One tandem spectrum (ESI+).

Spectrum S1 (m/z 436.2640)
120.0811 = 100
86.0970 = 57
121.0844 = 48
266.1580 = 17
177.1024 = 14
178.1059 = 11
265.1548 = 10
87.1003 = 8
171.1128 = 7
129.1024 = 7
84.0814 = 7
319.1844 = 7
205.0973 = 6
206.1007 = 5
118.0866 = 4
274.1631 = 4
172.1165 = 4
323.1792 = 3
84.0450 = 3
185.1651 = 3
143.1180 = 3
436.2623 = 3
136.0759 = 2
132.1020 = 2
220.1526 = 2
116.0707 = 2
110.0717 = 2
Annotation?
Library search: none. Formula candidates: C23H38N3O3S+, score 0.13. Small ions: 171.1128 C8H15N2O2+, 86.0970 C5H12N+, 84.0814 C5H10N+. Retention time: 4.7 min.

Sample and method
Organism listed for the study: Lingulodinium
Acquired on: Q Exactive
Preparation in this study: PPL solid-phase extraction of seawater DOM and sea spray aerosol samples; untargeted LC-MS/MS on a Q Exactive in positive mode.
Sample metadata: method: positive mode; setting: coastal pier, red tide bloom; material: seawater dissolved organic matter (PPL extracted)
Dataset: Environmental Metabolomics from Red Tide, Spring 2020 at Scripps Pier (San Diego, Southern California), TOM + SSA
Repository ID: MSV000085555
